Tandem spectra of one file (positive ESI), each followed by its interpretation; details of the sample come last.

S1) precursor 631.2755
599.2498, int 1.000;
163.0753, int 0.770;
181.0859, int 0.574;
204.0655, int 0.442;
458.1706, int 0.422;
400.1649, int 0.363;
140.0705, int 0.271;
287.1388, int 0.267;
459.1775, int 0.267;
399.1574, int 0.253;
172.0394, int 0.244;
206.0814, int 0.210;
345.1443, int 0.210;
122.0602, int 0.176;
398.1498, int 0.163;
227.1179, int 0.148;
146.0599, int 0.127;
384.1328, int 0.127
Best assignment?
Precursor loses CH4O to 599.2498. Tentatively C=CC1=C(C)C(=Cc2[nH]c(C3c4[nH]c(CC5NC(=O)C(C)=C5CCO)c(C)c4C(=O)C3C(=O)OC)c(CCC(=O)O)c2C)NC1=O or a related isomer (C34H38N4O8, [M+H]+). Confidence 0.51. Energy setting: 27.5.
Candidates for C34H38N4O8 [M+H]+, with the chance of each: C=CC1=C(C)C(=Cc2[nH]c(C3c4[nH]c(CC5NC(=O)C(C)=C5CCO)c(C)c4C(=O)C3C(=O)OC)c(CCC(=O)O)c2C)NC1=O, p=38% | C=CC1=C(C)C(c2[nH]c(C3c4[nH]c(Cc5[nH]c(C=O)c(C)c5CCO)c(C)c4C(=O)C3C(=O)OC)c(CCC(=O)O)c2C)NC1=O, p=6% | something else, p=56%

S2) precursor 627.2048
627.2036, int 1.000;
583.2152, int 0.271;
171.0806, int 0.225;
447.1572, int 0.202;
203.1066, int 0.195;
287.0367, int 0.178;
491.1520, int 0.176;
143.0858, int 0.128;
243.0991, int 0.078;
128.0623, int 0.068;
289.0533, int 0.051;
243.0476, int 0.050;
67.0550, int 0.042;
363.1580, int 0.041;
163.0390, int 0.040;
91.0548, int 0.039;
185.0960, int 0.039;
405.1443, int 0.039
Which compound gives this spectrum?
Precursor loses CO2 to 583.2152. Tentative composition C30H36NaO13+. Confidence 0.83. Energy setting: 27.5.

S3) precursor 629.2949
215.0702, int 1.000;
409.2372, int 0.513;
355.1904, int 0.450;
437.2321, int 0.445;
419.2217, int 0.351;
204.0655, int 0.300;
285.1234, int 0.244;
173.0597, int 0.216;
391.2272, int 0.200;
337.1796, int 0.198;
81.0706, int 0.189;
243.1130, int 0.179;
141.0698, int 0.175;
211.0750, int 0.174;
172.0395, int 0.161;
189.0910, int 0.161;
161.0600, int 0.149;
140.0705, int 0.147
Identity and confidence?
Fragments with one fitting formula: 141.0698 C11H9+, 140.0705 C7H10NO2+. Formula: undetermined. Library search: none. Energy setting: 27.5.

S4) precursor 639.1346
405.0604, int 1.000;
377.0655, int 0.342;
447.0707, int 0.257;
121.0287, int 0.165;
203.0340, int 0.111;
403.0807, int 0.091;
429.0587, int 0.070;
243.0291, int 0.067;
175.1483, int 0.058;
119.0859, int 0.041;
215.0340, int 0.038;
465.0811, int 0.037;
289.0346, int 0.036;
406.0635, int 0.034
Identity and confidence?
Fragment formulas: 447.0707 C24H15O9+, 405.0604 C22H13O8+, 377.0655 C21H13O7+. Tentative composition C31H27O15+. Confidence 0.75. Energy setting: 27.5.

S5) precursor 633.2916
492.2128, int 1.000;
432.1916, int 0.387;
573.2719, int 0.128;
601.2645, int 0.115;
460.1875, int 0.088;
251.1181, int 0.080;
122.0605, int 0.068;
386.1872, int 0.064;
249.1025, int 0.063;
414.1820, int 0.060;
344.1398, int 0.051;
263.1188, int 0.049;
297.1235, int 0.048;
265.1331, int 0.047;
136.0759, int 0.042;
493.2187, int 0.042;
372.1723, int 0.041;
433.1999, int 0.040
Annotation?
Precursor loses C2H4O2 to 573.2719. C34H41N4O8+; most likely C34H40N4O8 as [M+H]+. No structure assigned. Confidence 0.77. Energy setting: 27.5.
Candidates for C34H40N4O8 [M+H]+, with the chance of each: C=CC1=C(C)C(CC2=NC(=C3c4[nH]c(CC5NC(=O)C(C)=C5CCO)c(C)c4C(=O)C3C(=O)OC)C(CCC(=O)O)C2C)NC1=O (in silico), p=15% | COC(=O)C1C(=O)c2c([nH]c(Cc3[nH]c(C=O)c(C)c3CCO)c2C)C1=C1N=C(CC2NC(=O)C(C)=C2C)C(C)C1CCC(=O)O (in silico), p=3% | something else, p=82%

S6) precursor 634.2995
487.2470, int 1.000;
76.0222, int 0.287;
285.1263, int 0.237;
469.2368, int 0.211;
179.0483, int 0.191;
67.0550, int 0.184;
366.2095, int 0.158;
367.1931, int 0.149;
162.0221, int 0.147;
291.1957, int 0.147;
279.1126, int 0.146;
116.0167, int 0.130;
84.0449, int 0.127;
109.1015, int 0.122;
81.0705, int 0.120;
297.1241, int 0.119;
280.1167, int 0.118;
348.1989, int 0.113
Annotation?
C28H48N3O11S+; most likely C28H47N3O11S as [M+H]+. No structure assigned. Likely class: Carboxylic acids and derivatives. Confidence 0.73. Energy setting: 27.5.

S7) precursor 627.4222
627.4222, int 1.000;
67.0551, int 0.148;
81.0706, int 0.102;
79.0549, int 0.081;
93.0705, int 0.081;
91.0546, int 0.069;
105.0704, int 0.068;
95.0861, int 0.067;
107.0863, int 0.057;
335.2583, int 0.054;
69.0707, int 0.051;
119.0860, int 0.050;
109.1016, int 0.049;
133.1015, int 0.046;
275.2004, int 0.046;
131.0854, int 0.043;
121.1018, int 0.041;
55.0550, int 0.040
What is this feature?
Peaks explained: 93.0705 C7H9+, 81.0706 C6H9+, 79.0549 C6H7+, 67.0551 C5H7+. C36H60NaO7+; most likely C36H60O7 as [M+Na]+. No structure assigned. Confidence 0.78. Energy setting: 27.5.

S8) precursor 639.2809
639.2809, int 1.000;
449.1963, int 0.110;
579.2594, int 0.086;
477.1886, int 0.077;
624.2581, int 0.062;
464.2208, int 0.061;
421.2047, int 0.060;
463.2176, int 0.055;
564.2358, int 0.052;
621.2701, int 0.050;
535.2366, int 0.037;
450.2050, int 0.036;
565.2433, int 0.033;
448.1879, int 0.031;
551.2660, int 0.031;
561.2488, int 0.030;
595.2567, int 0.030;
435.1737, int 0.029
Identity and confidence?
Precursor loses H2O to 621.2701. C36H39N4O7+; most likely C36H38N4O7 as [M+H]+. No structure assigned. Confidence 0.80. Energy setting: 27.5.

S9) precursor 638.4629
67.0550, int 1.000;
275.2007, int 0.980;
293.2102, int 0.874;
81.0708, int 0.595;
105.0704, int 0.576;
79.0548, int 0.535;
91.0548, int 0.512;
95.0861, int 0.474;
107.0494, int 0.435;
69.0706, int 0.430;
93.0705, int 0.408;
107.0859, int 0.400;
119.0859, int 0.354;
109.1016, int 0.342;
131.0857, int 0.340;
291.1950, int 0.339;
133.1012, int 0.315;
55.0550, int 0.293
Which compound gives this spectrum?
Main product ions: 275.2007 C18H27O2+, 81.0708 C6H9+, 67.0550 C5H7+. C36H64NO8+; most likely C36H60O8 as [M+NH4]+. No structure assigned. Confidence 0.74. Energy setting: 27.5.

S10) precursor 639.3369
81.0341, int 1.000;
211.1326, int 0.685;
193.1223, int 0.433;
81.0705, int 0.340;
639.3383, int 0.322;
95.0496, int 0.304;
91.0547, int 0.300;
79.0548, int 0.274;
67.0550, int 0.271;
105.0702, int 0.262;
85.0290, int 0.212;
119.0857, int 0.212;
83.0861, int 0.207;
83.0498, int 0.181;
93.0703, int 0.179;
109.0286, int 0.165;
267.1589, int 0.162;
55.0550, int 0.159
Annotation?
Tentative composition C33H51O12+. Confidence 0.81. Energy setting: 27.5.

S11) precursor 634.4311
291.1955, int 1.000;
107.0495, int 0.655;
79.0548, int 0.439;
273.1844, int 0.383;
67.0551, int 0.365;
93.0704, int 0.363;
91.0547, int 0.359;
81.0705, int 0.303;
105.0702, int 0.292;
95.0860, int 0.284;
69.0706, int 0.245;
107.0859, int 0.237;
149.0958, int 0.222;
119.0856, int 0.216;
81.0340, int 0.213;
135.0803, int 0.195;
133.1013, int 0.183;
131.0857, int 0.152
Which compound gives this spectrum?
Assigned ions: 291.1955 C18H27O3+, 107.0495 C7H7O+, 79.0548 C6H7+. C36H60NO8+; most likely C36H56O8 as [M+NH4]+. No structure assigned. Confidence 0.85. Energy setting: 27.5.

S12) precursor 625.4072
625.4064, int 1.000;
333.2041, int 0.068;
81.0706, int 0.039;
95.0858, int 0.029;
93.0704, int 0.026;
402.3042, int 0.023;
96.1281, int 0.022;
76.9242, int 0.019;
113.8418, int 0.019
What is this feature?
Peaks explained: 333.2041 C18H30NaO4+, 95.0858 C7H11+, 81.0706 C6H9+. Tentative composition C36H58NaO7+. Confidence 0.85. Energy setting: 27.5.

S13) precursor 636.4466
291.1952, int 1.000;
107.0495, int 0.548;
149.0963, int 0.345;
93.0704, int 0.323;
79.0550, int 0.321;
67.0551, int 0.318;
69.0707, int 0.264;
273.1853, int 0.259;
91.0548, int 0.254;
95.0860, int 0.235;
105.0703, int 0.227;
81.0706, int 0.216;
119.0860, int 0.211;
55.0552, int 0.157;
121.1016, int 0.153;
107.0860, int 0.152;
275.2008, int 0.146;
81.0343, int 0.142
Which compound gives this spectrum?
C36H62NO8+; most likely C36H58O8 as [M+NH4]+. No structure assigned. Confidence 0.76. Energy setting: 27.5.

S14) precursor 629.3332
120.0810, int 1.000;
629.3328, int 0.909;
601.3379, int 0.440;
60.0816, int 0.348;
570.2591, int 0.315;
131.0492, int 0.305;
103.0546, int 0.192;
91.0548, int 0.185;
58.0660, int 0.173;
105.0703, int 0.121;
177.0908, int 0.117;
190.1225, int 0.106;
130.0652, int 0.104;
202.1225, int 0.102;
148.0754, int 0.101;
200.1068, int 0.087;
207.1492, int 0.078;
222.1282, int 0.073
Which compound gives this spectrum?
Fragments with one fitting formula: 120.0810 C8H10N+, 103.0546 C8H7+, 91.0548 C7H7+. Commonly read as 120.0810 (phenylalanine immonium), 91.0548 (benzyl or tropylium), though other structures fit. Formula: undetermined. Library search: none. Energy setting: 27.5.

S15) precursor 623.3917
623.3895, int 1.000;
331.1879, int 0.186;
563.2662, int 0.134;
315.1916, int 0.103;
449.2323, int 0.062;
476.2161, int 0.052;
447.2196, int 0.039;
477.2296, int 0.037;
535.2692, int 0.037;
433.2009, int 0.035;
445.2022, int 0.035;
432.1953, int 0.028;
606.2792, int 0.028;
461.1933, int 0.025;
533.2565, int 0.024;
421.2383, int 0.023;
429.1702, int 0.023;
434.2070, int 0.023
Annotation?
Formula: undetermined. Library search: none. Energy setting: 27.5.

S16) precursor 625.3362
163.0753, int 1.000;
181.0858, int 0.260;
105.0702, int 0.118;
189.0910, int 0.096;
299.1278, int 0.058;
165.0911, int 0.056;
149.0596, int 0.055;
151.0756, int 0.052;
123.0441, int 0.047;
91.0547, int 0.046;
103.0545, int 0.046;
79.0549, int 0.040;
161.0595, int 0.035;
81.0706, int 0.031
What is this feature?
Tentative formulas, best first: C36H49O9+ (score 0.88, explains 84%). Top candidate: [M+H]+ of C36H48O9. Under C36H49O9+: assigned ions: 181.0858 C10H13O3+, 163.0753 C10H11O2+. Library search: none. Energy setting: 27.5.

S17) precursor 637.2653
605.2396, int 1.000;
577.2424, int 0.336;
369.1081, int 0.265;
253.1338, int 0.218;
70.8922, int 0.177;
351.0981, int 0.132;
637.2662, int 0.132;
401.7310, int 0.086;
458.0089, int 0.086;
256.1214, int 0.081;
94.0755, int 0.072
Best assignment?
Precursor loses CH4O to 605.2396. Peaks explained: 605.2396 C35H33N4O6+, 369.1081 C19H17N2O6+, 253.1338 C16H17N2O+. Tentative composition C36H37N4O7+. Confidence 0.78. Energy setting: 27.5.

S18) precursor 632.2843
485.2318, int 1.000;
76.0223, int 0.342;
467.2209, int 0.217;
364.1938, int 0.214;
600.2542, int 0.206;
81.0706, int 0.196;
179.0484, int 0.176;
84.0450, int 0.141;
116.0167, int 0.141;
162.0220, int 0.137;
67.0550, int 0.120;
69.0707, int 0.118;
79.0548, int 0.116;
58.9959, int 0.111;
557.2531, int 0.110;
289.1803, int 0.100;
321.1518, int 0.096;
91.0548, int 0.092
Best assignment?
Precursor loses C2H5NO2 to 557.2531. Fragments with one fitting formula: 91.0548 C7H7+, 79.0548 C6H7+. Formula: undetermined. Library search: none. Energy setting: 27.5.

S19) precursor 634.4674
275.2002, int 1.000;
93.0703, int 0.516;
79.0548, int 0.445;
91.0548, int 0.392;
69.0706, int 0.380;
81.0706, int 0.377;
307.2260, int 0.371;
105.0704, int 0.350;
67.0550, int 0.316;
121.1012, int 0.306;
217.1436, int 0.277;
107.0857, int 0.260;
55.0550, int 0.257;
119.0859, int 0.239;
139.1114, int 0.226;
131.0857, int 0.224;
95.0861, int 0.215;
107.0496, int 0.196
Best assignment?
Tentative composition C37H64NO7+. Confidence 0.60. Energy setting: 27.5.

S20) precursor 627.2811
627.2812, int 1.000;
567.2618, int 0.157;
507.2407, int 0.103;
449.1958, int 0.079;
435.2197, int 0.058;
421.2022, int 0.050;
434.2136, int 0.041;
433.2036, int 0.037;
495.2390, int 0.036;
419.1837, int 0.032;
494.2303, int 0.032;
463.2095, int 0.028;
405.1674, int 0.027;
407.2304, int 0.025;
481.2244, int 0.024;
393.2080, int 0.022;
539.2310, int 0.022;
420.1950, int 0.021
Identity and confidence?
Precursor loses C2H4O2 to 567.2618, C5H8O4 to 495.2390, C6H10O4 to 481.2244. Assigned ions: 567.2618 C33H35N4O5+, 507.2407 C31H31N4O3+, 449.1958 C27H29O6+. C35H39N4O7+; most likely C35H38N4O7 as [M+H]+. No structure assigned. Confidence 0.81. Energy setting: 27.5.
Candidates for C35H38N4O7 [M+H]+, with the chance of each: CCC1c2cc3[nH]c4c(c3C)C(=O)C(O)(C(=O)OC)c4c3nc(cc4[nH]c(cc(n2)C1C)c(C(C)=O)c4C)C(C)C3CCC(=O)O, p=29% | CC(=O)c1c(C)c2[nH]c1=Cc1[nH]c(c(CCC(=O)O)c1C)C=c1[nH]c(c(CCC(=O)O)c1C)=Cc1[nH]c(c(C)c1CCC(=O)O)C=2 (in silico), p=3% | something else, p=68%

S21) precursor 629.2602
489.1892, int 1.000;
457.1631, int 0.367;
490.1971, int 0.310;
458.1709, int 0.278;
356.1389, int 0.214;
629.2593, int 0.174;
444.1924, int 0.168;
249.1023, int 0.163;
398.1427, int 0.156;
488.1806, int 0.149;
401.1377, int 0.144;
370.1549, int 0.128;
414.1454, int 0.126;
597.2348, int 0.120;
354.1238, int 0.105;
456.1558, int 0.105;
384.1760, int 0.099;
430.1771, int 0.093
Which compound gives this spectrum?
Precursor loses CH4O to 597.2348. Tentative formulas, best first: C34H37N4O8+ (score 0.32, explains 95%). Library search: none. Energy setting: 27.5.

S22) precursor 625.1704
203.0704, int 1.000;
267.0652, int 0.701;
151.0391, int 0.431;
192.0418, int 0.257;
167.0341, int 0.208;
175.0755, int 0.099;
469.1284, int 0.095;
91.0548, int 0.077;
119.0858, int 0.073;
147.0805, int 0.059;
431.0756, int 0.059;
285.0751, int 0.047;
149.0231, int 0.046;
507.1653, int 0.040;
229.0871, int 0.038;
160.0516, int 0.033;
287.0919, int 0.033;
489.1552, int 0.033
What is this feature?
Main product ions: 267.0652 C16H11O4+, 203.0704 C12H11O3+, 167.0341 C8H7O4+, 151.0391 C8H7O3+. Tentative composition C35H29O11+. Confidence 0.59. Energy setting: 27.5.

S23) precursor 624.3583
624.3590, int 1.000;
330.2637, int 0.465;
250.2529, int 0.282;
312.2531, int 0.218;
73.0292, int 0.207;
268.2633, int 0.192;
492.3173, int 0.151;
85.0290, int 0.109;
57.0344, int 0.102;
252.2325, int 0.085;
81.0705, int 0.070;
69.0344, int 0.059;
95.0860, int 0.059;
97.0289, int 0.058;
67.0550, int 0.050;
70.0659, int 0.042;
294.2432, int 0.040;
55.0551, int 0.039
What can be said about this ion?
Precursor loses C5H8O4 to 492.3173. Tentative composition C29H54NO13+. Confidence 0.63. Energy setting: 27.5.

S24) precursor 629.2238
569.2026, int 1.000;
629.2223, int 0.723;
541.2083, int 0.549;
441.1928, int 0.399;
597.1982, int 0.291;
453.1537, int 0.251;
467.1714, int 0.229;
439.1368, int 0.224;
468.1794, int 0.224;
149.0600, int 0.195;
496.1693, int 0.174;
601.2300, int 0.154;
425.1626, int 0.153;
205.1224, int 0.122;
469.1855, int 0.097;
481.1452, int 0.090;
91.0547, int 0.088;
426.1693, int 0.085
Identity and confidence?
Precursor loses CO to 601.2300, CH4O to 597.1982, C2H4O2 to 569.2026, C6H10O5 to 467.1714. Tentative composition C33H33N4O9+. Confidence 0.59. Energy setting: 27.5.

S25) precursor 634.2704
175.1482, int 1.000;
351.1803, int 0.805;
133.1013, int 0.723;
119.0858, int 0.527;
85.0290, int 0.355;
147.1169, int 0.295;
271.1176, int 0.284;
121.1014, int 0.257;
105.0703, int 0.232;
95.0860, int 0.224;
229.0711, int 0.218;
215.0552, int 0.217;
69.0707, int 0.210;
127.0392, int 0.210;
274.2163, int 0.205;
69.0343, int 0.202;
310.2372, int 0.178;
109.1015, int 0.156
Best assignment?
Fragments: 351.1803 C19H27O6+, 175.1482 C13H19+. Tentative composition C28H44NO15+. Confidence 0.79. Energy setting: 27.5.

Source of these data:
Organism listed for the study: Morus alba
Acquired on: Q Exactive
Title: Reference metabolome of Morus alba, several tissues, redundant spectra removed
